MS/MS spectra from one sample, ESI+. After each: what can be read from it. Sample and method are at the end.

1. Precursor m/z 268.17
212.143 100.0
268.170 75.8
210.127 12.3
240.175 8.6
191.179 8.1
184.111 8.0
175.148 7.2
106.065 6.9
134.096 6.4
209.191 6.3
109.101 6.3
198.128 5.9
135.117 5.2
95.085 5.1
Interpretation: Low-mass fragments fit 135.117 C10H15+, 134.096 C9H12N+, 109.101 C8H13+, 106.065 C7H8N+, 95.085 C7H11+. Formula: undetermined. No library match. It comes off at 10.6 min.

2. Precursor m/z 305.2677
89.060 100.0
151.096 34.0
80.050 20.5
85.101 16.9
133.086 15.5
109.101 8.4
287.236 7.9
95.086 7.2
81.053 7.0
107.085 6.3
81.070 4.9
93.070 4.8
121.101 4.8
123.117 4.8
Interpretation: Low-mass fragments fit 151.096 C6H15O4+, 133.086 C6H13O3+, 95.086 C7H11+, 89.060 C4H9O2+, 85.101 C6H13+, 80.050 C5H6N+. Often a marker: 133.086 (polyethylene glycol unit), 89.060 (polyethylene glycol unit); isomers are possible. Formula: undetermined. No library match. It comes off at 10.6 min.

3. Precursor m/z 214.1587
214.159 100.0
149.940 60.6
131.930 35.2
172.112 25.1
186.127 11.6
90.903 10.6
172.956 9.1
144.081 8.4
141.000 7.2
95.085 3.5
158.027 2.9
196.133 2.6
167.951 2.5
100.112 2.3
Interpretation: Reads as inorganic or metal-containing ion. (p = 0.80). It comes off at 10.7 min.

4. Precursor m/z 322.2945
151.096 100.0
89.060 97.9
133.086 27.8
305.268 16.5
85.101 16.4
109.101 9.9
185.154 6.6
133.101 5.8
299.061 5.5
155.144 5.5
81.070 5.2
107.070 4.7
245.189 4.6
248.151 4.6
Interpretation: Low-mass fragments fit 151.096 C6H15O4+, 109.101 C8H13+, 89.060 C4H9O2+, 85.101 C6H13+, 81.070 C6H9+. Often a marker: 89.060 (polyethylene glycol unit); isomers are possible. Formula: undetermined. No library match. It comes off at 10.7 min.

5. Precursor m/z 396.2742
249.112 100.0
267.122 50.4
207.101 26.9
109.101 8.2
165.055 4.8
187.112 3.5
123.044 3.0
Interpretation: Low-mass fragments fit 109.101 C8H13+. Formula: undetermined. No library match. It comes off at 10.7 min.

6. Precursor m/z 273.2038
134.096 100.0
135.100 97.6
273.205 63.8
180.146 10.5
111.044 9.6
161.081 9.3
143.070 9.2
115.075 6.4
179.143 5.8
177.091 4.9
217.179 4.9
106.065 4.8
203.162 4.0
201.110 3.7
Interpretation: Low-mass fragments fit 134.096 C9H12N+. Formula: undetermined. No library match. It comes off at 10.7 min.

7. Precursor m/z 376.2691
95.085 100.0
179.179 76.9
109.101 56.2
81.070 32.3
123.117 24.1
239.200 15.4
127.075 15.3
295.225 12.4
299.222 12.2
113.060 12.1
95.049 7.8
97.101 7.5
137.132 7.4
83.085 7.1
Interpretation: Low-mass fragments fit 137.132 C10H17+, 127.075 C7H11O2+, 123.117 C9H15+, 113.060 C6H9O2+, 109.101 C8H13+, 97.101 C7H13+, 95.085 C7H11+, 95.049 C6H7O+, 83.085 C6H11+, 81.070 C6H9+. Formula: undetermined. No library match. It comes off at 10.7 min.

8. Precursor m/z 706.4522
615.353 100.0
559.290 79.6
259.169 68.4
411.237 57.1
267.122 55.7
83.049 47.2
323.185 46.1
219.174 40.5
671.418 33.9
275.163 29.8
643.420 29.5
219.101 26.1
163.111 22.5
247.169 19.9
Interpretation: Low-mass fragments fit 83.049 C5H7O+. Formula: undetermined. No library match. It comes off at 10.8 min.

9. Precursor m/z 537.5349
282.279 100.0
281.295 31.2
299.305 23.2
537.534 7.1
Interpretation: Formula: undetermined. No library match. It comes off at 10.8 min.

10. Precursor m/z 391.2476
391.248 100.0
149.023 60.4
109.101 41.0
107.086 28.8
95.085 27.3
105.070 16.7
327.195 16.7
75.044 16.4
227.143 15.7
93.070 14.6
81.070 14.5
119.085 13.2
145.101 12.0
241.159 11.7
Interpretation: Low-mass fragments fit 119.085 C9H11+, 109.101 C8H13+, 107.086 C8H11+, 105.070 C8H9+, 95.085 C7H11+, 93.070 C7H9+, 81.070 C6H9+, 75.044 C3H7O2+. Formula: undetermined. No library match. It comes off at 10.8 min.

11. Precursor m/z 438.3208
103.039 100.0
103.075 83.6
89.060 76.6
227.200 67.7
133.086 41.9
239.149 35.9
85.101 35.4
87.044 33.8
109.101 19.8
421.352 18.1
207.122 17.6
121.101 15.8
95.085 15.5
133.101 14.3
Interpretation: Low-mass fragments fit 133.101 C10H13+, 133.086 C6H13O3+, 121.101 C9H13+, 109.101 C8H13+, 103.075 C5H11O2+, 103.039 C4H7O3+, 95.085 C7H11+, 89.060 C4H9O2+, 87.044 C4H7O2+, 85.101 C6H13+. Often a marker: 133.086 (polyethylene glycol unit), 89.060 (polyethylene glycol unit); isomers are possible. Formula: undetermined. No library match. It comes off at 10.8 min.

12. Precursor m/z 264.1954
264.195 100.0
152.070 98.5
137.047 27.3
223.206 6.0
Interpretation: Low-mass fragments fit 152.070 C8H10NO2+. Formula: undetermined. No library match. It comes off at 10.8 min.

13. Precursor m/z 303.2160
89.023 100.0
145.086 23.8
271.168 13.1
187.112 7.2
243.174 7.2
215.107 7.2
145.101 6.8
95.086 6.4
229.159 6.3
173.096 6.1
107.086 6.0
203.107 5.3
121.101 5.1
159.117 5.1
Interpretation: Low-mass fragments fit 159.117 C12H15+, 121.101 C9H13+, 107.086 C8H11+, 95.086 C7H11+, 89.023 C3H5O3+. Formula: undetermined. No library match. It comes off at 10.8 min.

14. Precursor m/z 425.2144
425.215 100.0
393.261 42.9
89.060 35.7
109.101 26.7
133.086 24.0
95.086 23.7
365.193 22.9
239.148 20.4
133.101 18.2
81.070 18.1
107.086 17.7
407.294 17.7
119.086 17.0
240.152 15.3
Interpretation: Low-mass fragments fit 133.101 C10H13+, 133.086 C6H13O3+, 119.086 C9H11+, 109.101 C8H13+, 107.086 C8H11+, 95.086 C7H11+, 89.060 C4H9O2+, 81.070 C6H9+. Often a marker: 133.086 (polyethylene glycol unit), 89.060 (polyethylene glycol unit); isomers are possible. Formula: undetermined. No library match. It comes off at 10.8 min.

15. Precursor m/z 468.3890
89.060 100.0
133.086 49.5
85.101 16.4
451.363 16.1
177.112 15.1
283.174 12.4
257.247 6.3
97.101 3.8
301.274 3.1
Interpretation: Low-mass fragments fit 133.086 C6H13O3+, 89.060 C4H9O2+, 85.101 C6H13+. Often a marker: 133.086 (polyethylene glycol unit), 89.060 (polyethylene glycol unit); isomers are possible. Formula: undetermined. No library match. It comes off at 10.9 min.
